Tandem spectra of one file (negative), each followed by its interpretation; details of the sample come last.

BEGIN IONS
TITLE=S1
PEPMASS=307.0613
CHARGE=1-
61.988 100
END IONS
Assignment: Reads as inorganic or metal-containing ion. This scan alone may not settle the call. (p = 0.78). Retention time: 2.6 min. Collision energy 35.

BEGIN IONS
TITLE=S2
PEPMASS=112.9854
68.995 100 CF3- loss of CO2
69.034 8
84.990 5 CF3O- loss of CO
81.566 5
106.302 4
68.216 4
69.320 4
78.484 4
88.856 4
83.767 4
51.213 4
65.578 4
50.837 3
END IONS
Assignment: Likely Trifluoroacetic acid, O=C(O)C(F)(F)F (C2HF3O2, [M-H]-). (p = 0.81). Retention time: 2.6 min. Collision energy 35.
Structure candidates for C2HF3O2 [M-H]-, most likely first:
- 0.81 Trifluoroacetic acid, O=C(O)C(F)(F)F
- 0.19 none of these

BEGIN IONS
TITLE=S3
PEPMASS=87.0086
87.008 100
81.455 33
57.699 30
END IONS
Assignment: Best ion formula, uncertain: C3H3O3-. This scan alone may not settle the call. Retention time: 2.5 min. Collision energy 35.

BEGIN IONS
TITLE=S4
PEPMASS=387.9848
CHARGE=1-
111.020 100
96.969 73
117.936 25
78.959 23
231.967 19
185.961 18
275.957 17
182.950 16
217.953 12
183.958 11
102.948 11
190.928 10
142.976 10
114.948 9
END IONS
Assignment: Reads as inorganic or metal-containing ion. (p = 0.80). Retention time: 2.6 min. Collision energy 35.

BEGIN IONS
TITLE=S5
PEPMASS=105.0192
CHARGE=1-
105.019 100 C3H5O4- precursor
75.008 61 C2H3O3- loss of CH2O
59.014 21 C2H3O2- loss of CH2O2
88.301 12
83.244 11
90.515 10
62.752 9
93.309 9
56.747 9
END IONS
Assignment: Composition C3H5O4-; not identified further. (p = 0.99). Retention time: 2.6 min. Collision energy 35.

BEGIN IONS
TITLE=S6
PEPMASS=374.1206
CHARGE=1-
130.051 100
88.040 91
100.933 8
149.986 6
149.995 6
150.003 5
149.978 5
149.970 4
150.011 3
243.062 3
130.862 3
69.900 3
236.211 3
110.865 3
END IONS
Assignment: No confident formula. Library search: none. Retention time: 2.6 min. Collision energy 35.

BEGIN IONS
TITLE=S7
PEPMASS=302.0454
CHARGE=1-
57.975 100 CNS-
END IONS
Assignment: Best ion formula, uncertain: C10H12N3O6S-. This scan alone may not settle the call. (p = 0.72). Retention time: 2.5 min. Collision energy 35.

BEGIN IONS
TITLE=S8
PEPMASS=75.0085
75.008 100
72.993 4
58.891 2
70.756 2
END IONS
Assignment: Composition C2H3O3-; not identified further. This scan alone may not settle the call. Retention time: 2.6 min. Collision energy 35.

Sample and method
Source: Homo sapiens
Acquired on: Thermo Fusion Tribrid Orbitrap
Preparation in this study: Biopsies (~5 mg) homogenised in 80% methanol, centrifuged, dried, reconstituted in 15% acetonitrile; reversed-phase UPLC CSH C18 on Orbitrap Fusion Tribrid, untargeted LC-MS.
Material: colon biopsy
Treatment: before FMT-AID
Clinical group: ulcerative colitis
Run details: factor: Pre-FMT; sample source: Biopsy
Study: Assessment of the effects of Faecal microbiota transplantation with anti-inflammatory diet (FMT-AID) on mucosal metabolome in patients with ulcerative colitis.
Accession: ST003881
